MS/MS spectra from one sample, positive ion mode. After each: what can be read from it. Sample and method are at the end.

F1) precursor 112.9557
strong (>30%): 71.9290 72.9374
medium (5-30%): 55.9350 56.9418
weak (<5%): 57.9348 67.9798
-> Reads as inorganic or metal-containing ion. Confidence 0.80.

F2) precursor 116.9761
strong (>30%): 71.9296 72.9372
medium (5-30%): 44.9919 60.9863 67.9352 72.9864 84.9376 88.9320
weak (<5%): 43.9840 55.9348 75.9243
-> Reads as inorganic or metal-containing ion. Confidence 0.80.

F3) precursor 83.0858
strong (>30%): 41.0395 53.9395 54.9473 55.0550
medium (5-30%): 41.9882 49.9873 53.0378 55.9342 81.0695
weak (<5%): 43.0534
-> Best ion formula, uncertain: C6H11+. The call may need more than this one scan.

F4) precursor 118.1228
strong (>30%): 44.0502 [C2H6N+ loss of C4H10O] 58.0657 [C3H8N+ loss of C3H8O] 59.0735 72.0810 [C4H10N+ loss of C2H6O] 100.1119 [C6H14N+ loss of H2O]
medium (5-30%): 45.0340 [C2H5O+ loss of C4H11N] 71.9299 72.9371 74.0968 [C4H12N+ loss of C2H4O] 118.1221 [C6H16NO+ (precursor)]
weak (<5%): 42.0336 43.0181 44.9925 46.0643 53.9384 55.9362 59.9306 60.9876 67.9345 76.9329 88.9323 89.9390
-> [M+H]+ of C6H15NO, probably N,N-Diethylethanolamine, CCN(CC)CCO. Likely class: Organonitrogen compounds. Confidence 0.80.
Structure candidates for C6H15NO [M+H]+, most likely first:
N,N-Diethylethanolamine, CCN(CC)CCO 0.80
not listed 0.20

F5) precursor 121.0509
strong (>30%): 94.0399 [C4H4N3+ loss of HCN] 121.0508 [C5H5N4+ (precursor)]
medium (5-30%): 60.9866 67.0292 [C3H3N2+ loss of C2H2N2]
weak (<5%): 43.0287 52.0186 [C3H2N+ loss of C2H3N3] 64.9776 65.0374 72.9361 79.9413 92.0232 92.8985
-> [M+H]+ of C5H4N4, probably Purine, c1ncc2nc[nH]c2n1. Likely class: Diazines. Confidence 0.80.
Structure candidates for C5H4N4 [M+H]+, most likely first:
Purine, c1ncc2nc[nH]c2n1 0.80
4-aminopyrimidine-5-carbonitrile, N#Cc1cncnc1N 0.04
1H-pyrrolo[2,3-d]imidazol-5-imine, N=C1C=c2[nH]cnc2=N1 0.03
not listed 0.13

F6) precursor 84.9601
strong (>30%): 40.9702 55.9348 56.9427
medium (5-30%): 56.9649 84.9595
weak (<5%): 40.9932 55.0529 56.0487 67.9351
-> Reads as inorganic or metal-containing ion. Confidence 0.80.

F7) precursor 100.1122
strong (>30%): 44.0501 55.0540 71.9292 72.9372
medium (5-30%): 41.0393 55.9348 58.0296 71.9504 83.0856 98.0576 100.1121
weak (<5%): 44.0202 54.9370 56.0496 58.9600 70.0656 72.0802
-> Likely formula C6H13N ([M+H]+, ion C6H14N+). Some main peaks are unassigned, so the spectrum may be mixed.

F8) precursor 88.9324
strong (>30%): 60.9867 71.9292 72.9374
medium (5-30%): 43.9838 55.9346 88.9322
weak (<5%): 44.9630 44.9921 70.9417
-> Reads as inorganic or metal-containing ion. Confidence 0.80.

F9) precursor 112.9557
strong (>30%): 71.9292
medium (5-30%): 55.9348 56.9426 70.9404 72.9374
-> Reads as inorganic or metal-containing ion. Confidence 0.80.

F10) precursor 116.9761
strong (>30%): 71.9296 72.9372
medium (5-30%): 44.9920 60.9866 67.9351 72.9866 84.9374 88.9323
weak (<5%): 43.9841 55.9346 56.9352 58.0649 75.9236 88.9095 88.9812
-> Reads as inorganic or metal-containing ion. Confidence 0.80.

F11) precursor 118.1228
strong (>30%): 44.0503 [C2H6N+ loss of C4H10O] 45.0339 [C2H5O+ loss of C4H11N] 58.0657 [C3H8N+ loss of C3H8O] 59.0735 72.0811 [C4H10N+ loss of C2H6O]
medium (5-30%): 67.9357 71.9294 72.9371 74.0966 [C4H12N+ loss of C2H4O] 100.1122 [C6H14N+ loss of H2O] 118.1223 [C6H16NO+ (precursor)]
weak (<5%): 42.0344 46.0651 51.9404 57.0583 68.9395 73.9294 73.9379 85.0887 85.9396 88.0390 90.0914
-> [M+H]+ of C6H15NO, probably N,N-Diethylethanolamine, CCN(CC)CCO. Likely class: Organonitrogen compounds. Confidence 0.80.
Structure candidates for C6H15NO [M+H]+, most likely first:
N,N-Diethylethanolamine, CCN(CC)CCO 0.80
not listed 0.20

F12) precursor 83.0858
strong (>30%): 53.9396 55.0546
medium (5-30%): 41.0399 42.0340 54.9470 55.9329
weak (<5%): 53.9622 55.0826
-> Best ion formula, uncertain: C6H11+. The call may need more than this one scan.

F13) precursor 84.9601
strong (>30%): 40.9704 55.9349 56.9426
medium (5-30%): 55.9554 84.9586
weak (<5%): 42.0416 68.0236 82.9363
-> Reads as inorganic or metal-containing ion. Confidence 0.80.

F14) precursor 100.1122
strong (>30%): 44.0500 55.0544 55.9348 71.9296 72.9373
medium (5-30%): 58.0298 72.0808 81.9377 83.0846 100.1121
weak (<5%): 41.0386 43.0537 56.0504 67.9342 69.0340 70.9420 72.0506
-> Likely formula C6H13N ([M+H]+, ion C6H14N+). Some main peaks are unassigned, so the spectrum may be mixed.

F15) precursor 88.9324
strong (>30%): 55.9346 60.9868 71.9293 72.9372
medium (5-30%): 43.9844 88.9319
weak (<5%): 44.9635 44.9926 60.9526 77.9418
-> Reads as inorganic or metal-containing ion. Confidence 0.80.

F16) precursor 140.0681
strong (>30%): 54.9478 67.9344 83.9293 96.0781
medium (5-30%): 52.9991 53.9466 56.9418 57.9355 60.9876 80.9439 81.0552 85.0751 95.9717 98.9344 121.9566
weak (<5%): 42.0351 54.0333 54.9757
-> Best ion formula, uncertain: C5H11NNaO2+. The call may need more than this one scan. Some main peaks are unassigned, so the spectrum may be mixed.

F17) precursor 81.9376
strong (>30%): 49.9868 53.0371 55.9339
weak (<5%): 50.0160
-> Reads as inorganic or metal-containing ion. This scan alone may not settle the call. Confidence 0.78.

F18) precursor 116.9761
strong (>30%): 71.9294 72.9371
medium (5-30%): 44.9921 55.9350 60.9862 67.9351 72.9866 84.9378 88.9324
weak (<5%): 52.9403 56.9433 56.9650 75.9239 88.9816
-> Reads as inorganic or metal-containing ion. Confidence 0.80.

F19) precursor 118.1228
strong (>30%): 44.0502 [C2H6N+ loss of C4H10O] 58.0659 [C3H8N+ loss of C3H8O] 59.0734 72.0812 [C4H10N+ loss of C2H6O] 100.1122 [C6H14N+ loss of H2O]
medium (5-30%): 45.0341 [C2H5O+ loss of C4H11N] 46.0659 [C2H8N+ loss of C4H8O] 71.9301 72.9368 74.0967 [C4H12N+ loss of C2H4O] 118.1224 [C6H16NO+ (precursor)]
weak (<5%): 43.0436 55.9353 56.0493 57.0587 67.9341 70.0645 73.9883 76.9339 89.9372 90.0927 100.0798
-> [M+H]+ of C6H15NO, probably N,N-Diethylethanolamine, CCN(CC)CCO. Likely class: Organonitrogen compounds. Confidence 0.79.
Structure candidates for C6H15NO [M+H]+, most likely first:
N,N-Diethylethanolamine, CCN(CC)CCO 0.79
not listed 0.21

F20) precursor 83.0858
strong (>30%): 41.0389 [C3H5+ loss of C3H6] 53.9392 55.0551 [C4H7+ loss of C2H4]
medium (5-30%): 43.0561 54.9465 55.9347 68.0366 79.9425
weak (<5%): 68.9525
-> Best ion formula, uncertain: C6H11+. The call may need more than this one scan. Confidence 0.76.

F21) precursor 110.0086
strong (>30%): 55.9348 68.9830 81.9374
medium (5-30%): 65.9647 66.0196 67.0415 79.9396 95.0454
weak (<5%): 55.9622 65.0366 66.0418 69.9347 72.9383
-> Reads as inorganic or metal-containing ion. Confidence 0.80.

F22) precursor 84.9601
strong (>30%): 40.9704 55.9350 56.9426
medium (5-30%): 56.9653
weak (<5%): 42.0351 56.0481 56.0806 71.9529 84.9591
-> Reads as inorganic or metal-containing ion. Confidence 0.80.

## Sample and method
Source: Homo sapiens
Mass spectrometer: 6545 Q-TOF LC/MS
Dose: 20 uL injection
Title: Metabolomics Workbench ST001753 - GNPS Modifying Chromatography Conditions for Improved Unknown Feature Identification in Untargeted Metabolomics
